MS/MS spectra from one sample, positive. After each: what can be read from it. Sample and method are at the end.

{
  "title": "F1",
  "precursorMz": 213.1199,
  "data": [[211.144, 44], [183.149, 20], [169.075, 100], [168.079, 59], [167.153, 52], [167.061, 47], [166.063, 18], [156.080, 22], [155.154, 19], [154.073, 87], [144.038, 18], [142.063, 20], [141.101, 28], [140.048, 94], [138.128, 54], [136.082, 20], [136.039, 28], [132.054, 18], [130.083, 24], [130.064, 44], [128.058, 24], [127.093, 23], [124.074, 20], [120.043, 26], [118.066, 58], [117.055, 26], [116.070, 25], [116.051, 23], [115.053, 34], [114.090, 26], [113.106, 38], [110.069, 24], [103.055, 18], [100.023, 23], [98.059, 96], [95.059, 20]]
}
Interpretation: By mass alone: 138.128 C9H16N+, 116.070 C5H10NO2+, 113.106 C6H13N2+. RT 3.3 min.

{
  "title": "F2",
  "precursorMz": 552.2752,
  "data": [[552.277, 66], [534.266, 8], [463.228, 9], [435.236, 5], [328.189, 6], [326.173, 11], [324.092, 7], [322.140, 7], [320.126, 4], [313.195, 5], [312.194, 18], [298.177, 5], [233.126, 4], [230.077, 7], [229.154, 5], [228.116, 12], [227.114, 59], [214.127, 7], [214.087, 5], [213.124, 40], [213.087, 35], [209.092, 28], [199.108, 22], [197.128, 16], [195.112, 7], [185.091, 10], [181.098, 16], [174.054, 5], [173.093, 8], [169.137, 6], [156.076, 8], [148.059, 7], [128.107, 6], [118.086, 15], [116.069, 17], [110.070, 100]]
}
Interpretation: Ion formula probably C24H38N7O8+. A better scan would help confirm this. RT 3.3 min.
Peak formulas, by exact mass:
110.070 C5H8N3+
118.086 C5H12NO2+
128.107 C7H14NO+
156.076 C6H10N3O2+
173.093 C7H13N2O3+
174.054 C10H8NO2+
185.091 C8H13N2O3+
195.112 C10H15N2O2+
197.128 C10H17N2O2+
209.092 C10H13N2O3+
229.154 C11H21N2O3+
233.126 C13H17N2O2+
320.126 C9H18N7O6+
322.140 C15H20N3O5+
463.228 C21H31N6O6+ (C3H7NO2 lost)
534.266 C24H36N7O7+ (H2O lost)
552.277 C24H38N7O8+ precursor

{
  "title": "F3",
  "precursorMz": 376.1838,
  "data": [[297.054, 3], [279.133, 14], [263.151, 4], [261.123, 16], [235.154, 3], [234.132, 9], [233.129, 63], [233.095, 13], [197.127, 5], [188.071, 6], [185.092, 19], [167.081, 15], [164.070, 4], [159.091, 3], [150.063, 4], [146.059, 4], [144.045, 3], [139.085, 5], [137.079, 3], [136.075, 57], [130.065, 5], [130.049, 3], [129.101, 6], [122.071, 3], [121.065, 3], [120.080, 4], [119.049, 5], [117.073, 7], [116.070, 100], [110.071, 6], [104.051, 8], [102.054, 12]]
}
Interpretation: Tentatively Pro-Tyr-Pro, O=C(NC(Cc1ccc(O)cc1)C(=O)N1CCCC1C(=O)O)C1CCCN1 or a related isomer (C19H25N3O5, [M+H]+). RT 3.4 min.
Chance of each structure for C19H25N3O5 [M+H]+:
Pro-Tyr-Pro, O=C(NC(Cc1ccc(O)cc1)C(=O)N1CCCC1C(=O)O)C1CCCN1, p=58%
Tyr-Pro-Pro, NC(Cc1ccc(O)cc1)C(=O)N1CCCC1C(=O)N1CCCC1C(=O)O, p=8%
none of these, p=34%
Peak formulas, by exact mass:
102.054 C4H8NO2+
104.051 C7H6N+
110.071 C5H8N3+
116.070 C5H10NO2+
119.049 C8H7O+
129.101 C6H13N2O+
130.065 C9H8N+
136.075 C8H10NO+
139.085 C7H11N2O+
167.081 C8H11N2O2+
185.092 C8H13N2O3+
188.071 C11H10NO2+
197.127 C10H17N2O2+
233.095 C17H13O+
261.123 C14H17N2O3+
279.133 C14H19N2O4+ (C5H7NO lost)

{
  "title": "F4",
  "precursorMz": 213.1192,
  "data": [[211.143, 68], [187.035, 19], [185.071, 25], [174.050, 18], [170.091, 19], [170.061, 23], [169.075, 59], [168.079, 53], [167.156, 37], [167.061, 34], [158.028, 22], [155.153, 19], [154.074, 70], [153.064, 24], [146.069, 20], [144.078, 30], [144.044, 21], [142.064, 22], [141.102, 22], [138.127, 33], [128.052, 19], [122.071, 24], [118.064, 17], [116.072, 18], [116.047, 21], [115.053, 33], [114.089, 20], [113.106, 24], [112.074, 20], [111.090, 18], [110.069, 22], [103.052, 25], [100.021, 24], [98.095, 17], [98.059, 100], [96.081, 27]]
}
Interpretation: By mass alone: 113.106 C6H13N2+, 98.095 C6H12N+, 96.081 C6H10N+. RT 3.4 min.

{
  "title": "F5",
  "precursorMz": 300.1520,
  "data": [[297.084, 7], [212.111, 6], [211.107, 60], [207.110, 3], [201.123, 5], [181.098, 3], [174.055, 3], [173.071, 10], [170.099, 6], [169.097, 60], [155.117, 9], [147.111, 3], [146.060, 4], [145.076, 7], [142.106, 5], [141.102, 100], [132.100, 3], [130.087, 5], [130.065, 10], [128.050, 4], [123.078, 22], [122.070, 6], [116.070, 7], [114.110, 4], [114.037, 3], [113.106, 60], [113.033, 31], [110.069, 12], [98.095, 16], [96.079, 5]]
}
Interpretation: By mass alone: 116.070 C5H10NO2+, 113.106 C6H13N2+, 98.095 C6H12N+. Formula candidates: C13H22N3O5+, score 0.11. RT 3.6 min.

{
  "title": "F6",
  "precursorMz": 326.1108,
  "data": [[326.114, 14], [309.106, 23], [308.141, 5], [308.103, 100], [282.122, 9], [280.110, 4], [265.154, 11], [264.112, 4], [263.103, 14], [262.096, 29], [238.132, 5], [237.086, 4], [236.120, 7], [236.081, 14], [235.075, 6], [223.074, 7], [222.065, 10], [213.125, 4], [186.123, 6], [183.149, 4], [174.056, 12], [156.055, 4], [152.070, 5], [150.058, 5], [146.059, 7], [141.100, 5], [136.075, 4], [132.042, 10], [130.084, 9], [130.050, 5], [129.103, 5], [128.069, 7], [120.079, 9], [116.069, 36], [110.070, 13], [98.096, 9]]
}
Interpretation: Reads as metal adduct ion. RT 3.6 min.

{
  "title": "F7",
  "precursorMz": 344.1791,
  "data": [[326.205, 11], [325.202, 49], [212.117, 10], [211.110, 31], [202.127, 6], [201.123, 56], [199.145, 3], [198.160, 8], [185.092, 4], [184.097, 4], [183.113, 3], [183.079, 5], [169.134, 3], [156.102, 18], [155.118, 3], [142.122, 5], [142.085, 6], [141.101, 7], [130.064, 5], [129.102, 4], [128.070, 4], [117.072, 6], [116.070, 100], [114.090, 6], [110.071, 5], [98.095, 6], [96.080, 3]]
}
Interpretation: C15H26N3O6+; most likely C15H25N3O6 as [M+H]+. No structure assigned. Likely class: Carboxylic acids and derivatives. RT 3.6 min.
Chance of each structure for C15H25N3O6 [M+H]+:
Asp-Ile-Pro, CCC(C)C(NC(=O)C(N)CC(=O)O)C(=O)N1CCCC1C(=O)O, p=28%
Asp-Leu-Pro, CC(C)CC(NC(=O)C(N)CC(=O)O)C(=O)N1CCCC1C(=O)O, p=5%
none of these, p=67%
Peak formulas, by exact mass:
98.095 C6H12N+
110.071 C5H8N3+
114.090 C6H12NO+
116.070 C5H10NO2+
128.070 C6H10NO2+
130.064 C9H8N+
141.101 C7H13N2O+
142.085 C7H12NO2+
142.122 C8H16NO+
156.102 C8H14NO2+
183.079 C13H11O+
184.097 C9H14NO3+
201.123 C9H17N2O3+
212.117 C13H14N3+

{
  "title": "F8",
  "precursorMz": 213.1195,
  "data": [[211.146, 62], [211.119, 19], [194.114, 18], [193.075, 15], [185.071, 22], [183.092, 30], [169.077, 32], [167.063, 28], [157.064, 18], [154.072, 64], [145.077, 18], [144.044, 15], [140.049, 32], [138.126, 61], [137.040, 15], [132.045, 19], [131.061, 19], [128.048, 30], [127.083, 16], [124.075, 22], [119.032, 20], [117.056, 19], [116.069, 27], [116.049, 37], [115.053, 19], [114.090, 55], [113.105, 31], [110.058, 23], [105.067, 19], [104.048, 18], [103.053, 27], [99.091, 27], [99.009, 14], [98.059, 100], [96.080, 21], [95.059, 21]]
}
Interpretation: By mass alone: 116.069 C5H10NO2+, 113.105 C6H13N2+, 99.091 C5H11N2+. RT 3.6 min.

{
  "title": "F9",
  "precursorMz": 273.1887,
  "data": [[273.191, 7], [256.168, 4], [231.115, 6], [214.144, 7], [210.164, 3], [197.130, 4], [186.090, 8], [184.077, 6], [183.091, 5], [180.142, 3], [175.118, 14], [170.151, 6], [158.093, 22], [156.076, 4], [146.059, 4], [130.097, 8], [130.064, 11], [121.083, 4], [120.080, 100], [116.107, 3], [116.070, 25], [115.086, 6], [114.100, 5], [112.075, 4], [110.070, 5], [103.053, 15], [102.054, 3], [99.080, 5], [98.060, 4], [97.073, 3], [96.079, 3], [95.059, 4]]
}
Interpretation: By mass alone: 116.070 C5H10NO2+, 115.086 C5H11N2O+. RT 3.7 min.

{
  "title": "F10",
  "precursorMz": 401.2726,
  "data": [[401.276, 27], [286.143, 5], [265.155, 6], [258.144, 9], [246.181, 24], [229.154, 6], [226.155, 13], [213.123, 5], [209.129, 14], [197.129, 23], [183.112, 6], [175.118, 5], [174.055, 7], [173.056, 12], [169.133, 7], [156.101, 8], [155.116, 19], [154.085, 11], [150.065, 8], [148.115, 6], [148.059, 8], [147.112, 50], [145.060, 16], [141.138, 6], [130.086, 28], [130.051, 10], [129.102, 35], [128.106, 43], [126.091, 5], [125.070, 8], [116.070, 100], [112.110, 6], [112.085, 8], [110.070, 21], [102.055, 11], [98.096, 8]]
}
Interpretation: C19H37N4O5+; most likely C19H36N4O5 as [M+H]+. No structure assigned. A better scan would help confirm this. RT 3.8 min.
Peak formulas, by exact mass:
98.096 C6H12N+
102.055 C4H8NO2+
110.070 C5H8N3+
112.085 C5H10N3+
112.110 C7H14N+
116.070 C5H10NO2+
125.070 C6H9N2O+
126.091 C7H12NO+
128.106 C7H14NO+
129.102 C6H13N2O+
130.051 C5H8NO3+
130.086 C6H12NO2+
141.138 C8H17N2+
145.060 C5H9N2O3+
147.112 C6H15N2O2+
148.059 C5H10NO4+
150.065 C7H8N3O+
154.085 C8H12NO2+
155.116 C8H15N2O+
156.101 C8H14NO2+
169.133 C9H17N2O+
173.056 C6H9N2O4+
174.055 C10H8NO2+
175.118 C6H15N4O2+
183.112 C9H15N2O2+
213.123 C10H17N2O3+
229.154 C11H21N2O3+
246.181 C11H24N3O3+
401.276 C19H37N4O5+ precursor

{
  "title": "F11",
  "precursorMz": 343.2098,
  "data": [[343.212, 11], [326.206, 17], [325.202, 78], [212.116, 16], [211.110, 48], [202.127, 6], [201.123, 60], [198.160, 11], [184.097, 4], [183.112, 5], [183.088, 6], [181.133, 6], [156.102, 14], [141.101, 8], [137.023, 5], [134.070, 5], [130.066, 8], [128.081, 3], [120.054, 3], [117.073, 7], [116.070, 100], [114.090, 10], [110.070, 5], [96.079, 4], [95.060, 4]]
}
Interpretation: Mass differences fit H2O to 325.202. Formula candidates: C19H27N4O2+, score 0.73. If right, neutral C19H26N4O2, [M+H]+. Under C19H27N4O2+: main product ions: 325.202 C19H25N4O+, 211.110 C15H15O+, 183.112 C9H15N2O2+, 183.088 C7H11N4O2+, 181.133 C10H17N2O+, 156.102 C8H14NO2+, 141.101 C7H13N2O+, 134.070 C7H8N3+, 130.066 C9H8N+, 116.070 C5H10NO2+, 114.090 C6H12NO+, 110.070 C5H8N3+, 95.060 C5H7N2+. RT 3.8 min.

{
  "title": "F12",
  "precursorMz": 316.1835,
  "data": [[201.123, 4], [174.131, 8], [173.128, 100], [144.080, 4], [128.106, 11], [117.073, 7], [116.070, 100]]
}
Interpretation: C14H26N3O5+; most likely C14H25N3O5 as [M+H]+. No structure assigned. RT 3.8 min.
Chance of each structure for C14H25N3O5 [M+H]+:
Thr-Val-Pro, CC(C)C(NC(=O)C(N)C(C)O)C(=O)N1CCCC1C(=O)O, p=13%
Ser-Ile-Pro, CCC(C)C(NC(=O)C(N)CO)C(=O)N1CCCC1C(=O)O, p=8%
Ser-Leu-Pro, CC(C)CC(NC(=O)C(N)CO)C(=O)N1CCCC1C(=O)O, p=4%
none of these, p=75%
Peak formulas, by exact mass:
116.070 C5H10NO2+
128.106 C7H14NO+
144.080 C10H10N+
173.128 C8H17N2O2+

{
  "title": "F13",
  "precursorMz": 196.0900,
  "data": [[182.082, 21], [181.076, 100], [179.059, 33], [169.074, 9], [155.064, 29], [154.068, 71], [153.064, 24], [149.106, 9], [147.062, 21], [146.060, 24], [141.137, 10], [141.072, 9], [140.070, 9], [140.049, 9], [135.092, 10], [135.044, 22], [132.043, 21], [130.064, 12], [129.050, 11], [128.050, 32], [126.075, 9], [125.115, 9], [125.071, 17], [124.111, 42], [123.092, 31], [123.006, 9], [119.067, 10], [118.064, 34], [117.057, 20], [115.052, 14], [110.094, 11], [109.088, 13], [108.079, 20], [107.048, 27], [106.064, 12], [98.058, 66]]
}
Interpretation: By mass alone: 123.092 C7H11N2+. RT 3.9 min.

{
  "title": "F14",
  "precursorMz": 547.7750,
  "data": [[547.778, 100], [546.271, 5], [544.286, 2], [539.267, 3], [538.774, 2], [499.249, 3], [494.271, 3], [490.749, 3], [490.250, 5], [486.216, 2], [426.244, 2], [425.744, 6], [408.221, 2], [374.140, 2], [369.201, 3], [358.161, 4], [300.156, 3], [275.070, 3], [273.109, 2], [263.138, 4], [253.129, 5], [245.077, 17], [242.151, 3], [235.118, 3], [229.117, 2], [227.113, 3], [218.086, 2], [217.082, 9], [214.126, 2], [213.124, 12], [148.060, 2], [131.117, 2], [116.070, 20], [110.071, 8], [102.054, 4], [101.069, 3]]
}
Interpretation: By mass alone: 116.070 C5H10NO2+, 102.054 C4H8NO2+, 101.069 C4H9N2O+. RT 4.0 min.

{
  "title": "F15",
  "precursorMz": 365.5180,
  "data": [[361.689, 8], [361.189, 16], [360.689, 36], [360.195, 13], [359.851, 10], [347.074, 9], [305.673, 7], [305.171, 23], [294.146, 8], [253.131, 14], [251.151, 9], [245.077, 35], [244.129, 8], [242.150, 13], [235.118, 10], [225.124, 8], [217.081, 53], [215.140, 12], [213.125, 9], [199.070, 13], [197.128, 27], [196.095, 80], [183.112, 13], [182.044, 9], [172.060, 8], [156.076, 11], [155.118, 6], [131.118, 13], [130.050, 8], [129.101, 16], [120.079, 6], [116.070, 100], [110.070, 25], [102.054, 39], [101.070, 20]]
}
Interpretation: By mass alone: 116.070 C5H10NO2+, 102.054 C4H8NO2+, 101.070 C4H9N2O+. RT 4.0 min.

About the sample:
Species: Photorhabdus or Xenorhabdus
Acquired on: impact
Preparation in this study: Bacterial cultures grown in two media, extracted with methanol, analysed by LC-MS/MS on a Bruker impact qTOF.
Extract: methanol
Material: bacterial culture extract
Method: Bruker impact qTOF LC-MS/MS
Title: PhotoXeno Thai screen
Keywords: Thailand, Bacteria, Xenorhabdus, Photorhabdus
